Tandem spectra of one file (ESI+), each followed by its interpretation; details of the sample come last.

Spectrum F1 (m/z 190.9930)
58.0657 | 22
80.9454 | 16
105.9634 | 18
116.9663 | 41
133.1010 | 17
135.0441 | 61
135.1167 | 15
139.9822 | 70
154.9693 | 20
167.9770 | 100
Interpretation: Likely inorganic or metal-containing ion. RT = 1.6 min

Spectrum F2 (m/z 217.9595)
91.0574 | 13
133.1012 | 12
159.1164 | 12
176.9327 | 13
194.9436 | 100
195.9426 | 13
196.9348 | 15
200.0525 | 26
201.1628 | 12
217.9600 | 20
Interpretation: Likely inorganic or metal-containing ion. This scan alone may not settle the call. RT = 1.7 min

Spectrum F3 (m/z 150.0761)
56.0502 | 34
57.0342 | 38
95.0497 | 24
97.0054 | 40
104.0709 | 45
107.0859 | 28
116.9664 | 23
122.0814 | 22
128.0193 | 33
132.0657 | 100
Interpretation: Ion C5H12NO4+, likely [M+H]+ of C5H11NO4; structure open. Much of the strong signal is not assigned to this ion. RT = 1.7 min

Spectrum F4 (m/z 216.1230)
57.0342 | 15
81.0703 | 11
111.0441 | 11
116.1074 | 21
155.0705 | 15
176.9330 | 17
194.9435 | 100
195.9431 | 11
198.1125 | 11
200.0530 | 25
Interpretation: Ion formula C10H18NO4+; adduct and structure open. Much of the strong signal is not assigned to this ion. RT = 1.6 min

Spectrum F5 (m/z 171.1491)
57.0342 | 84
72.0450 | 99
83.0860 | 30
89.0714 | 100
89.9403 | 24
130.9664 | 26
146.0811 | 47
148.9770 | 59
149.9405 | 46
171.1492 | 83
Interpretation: Ion C9H19N2O+, likely [M+H]+ of C9H18N2O; structure open. RT = 1.6 min.
Assigned peaks: m/z 171.1492 C9H19N2O+ (precursor); m/z 89.0714 C3H9N2O+ (loss of C6H10); m/z 83.0860 C6H11+ (loss of C3H8N2O); m/z 72.0450 C3H6NO+ (loss of C6H13N); m/z 57.0342 C3H5O+ (loss of C6H14N2)

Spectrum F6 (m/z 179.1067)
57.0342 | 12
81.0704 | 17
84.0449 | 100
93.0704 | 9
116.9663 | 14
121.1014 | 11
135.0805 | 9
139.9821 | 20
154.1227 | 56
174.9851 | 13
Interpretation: Ion C11H15O2+, likely [M+H]+ of C11H14O2; structure open. Much of the strong signal is not assigned to this ion. RT = 1.7 min

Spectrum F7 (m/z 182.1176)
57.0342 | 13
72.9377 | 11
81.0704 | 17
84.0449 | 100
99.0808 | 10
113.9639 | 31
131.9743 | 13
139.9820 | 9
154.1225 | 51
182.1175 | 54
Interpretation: Ion C10H16NO2+, likely [M+H]+ of C10H15NO2; structure open. RT = 1.6 min.
Assigned peaks: m/z 182.1175 C10H16NO2+ (precursor); m/z 154.1225 C9H16NO+ (loss of CO); m/z 99.0808 C6H11O+ (loss of C4H5NO); m/z 84.0449 C4H6NO+ (loss of C6H10O); m/z 81.0704 C6H9+ (loss of C4H7NO2); m/z 57.0342 C3H5O+ (loss of C7H11NO)

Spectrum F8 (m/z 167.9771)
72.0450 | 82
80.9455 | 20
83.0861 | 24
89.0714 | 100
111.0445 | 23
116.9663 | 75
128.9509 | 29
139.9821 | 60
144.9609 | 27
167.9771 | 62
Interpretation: Neutral losses: CO to 139.9821. RT = 1.7 min

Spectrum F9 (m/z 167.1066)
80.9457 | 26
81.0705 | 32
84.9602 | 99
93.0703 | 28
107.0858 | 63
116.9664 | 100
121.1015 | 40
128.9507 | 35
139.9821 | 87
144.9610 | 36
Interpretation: Neutral losses: C2H4O2 to 107.0858. Low-mass fragments fit 107.0858 C8H11+, 93.0703 C7H9+. RT = 1.6 min

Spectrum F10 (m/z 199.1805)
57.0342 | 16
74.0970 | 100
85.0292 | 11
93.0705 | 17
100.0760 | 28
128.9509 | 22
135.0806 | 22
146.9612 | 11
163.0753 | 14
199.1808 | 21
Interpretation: Ion C11H23N2O+, likely [M+H]+ of C11H22N2O; structure open. Class: Organic carbonic acids and derivatives. This scan alone may not settle the call. RT = 1.6 min.
Assigned peaks: m/z 199.1808 C11H23N2O+ (precursor); m/z 100.0760 C5H10NO+ (loss of C6H13N); m/z 93.0705 C7H9+ (loss of C4H14N2O); m/z 74.0970 C4H12N+ (loss of C7H11NO); m/z 57.0342 C3H5O+ (loss of C8H18N2)
Structure candidates for C11H22N2O [M+H]+, most likely first: 3-cyclohexyl-1,1-diethylurea, CCN(CC)C(=O)NC1CCCCC1 (0.41); none of these (0.59)

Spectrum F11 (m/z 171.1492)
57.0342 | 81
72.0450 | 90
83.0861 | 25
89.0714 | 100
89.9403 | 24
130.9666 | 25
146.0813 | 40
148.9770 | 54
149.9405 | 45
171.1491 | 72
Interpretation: Ion C9H19N2O+, likely [M+H]+ of C9H18N2O; structure open. RT = 1.7 min.
Assigned peaks: m/z 171.1491 C9H19N2O+ (precursor); m/z 89.0714 C3H9N2O+ (loss of C6H10); m/z 83.0861 C6H11+ (loss of C3H8N2O); m/z 72.0450 C3H6NO+ (loss of C6H13N); m/z 57.0342 C3H5O+ (loss of C6H14N2)

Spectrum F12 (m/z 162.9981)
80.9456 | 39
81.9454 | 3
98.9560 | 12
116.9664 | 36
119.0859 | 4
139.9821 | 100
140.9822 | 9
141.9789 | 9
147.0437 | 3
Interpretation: Likely inorganic or metal-containing ion. RT = 1.6 min

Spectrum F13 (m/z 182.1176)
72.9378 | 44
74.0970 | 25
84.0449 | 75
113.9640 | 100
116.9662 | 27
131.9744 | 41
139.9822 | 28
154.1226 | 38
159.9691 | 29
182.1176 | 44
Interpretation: Ion C10H16NO2+, likely [M+H]+ of C10H15NO2; structure open. Much of the strong signal is not assigned to this ion. RT = 1.7 min

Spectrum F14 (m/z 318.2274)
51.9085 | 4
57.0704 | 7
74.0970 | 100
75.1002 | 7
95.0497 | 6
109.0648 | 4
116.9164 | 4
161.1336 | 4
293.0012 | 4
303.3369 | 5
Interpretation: Tentative composition C16H32NO5+. This scan alone may not settle the call. RT = 1.7 min.
Assigned peaks: m/z 161.1336 C12H17+ (loss of C4H15NO5); m/z 109.0648 C7H9O+; m/z 95.0497 C6H7O+; m/z 74.0970 C4H12N+; m/z 57.0704 C4H9+

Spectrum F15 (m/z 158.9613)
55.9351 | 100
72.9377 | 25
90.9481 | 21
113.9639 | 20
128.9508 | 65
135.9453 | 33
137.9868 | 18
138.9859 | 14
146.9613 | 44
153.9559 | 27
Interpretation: Likely inorganic or metal-containing ion. RT = 1.6 min

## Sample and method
Source given for the study: environmental samples
Mass spectrometer: Q Exactive HF
Preparation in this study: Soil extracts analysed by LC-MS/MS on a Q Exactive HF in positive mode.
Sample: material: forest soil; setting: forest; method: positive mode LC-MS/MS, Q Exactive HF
Project: Tuebingen Forest Soil Meta-Metabolome
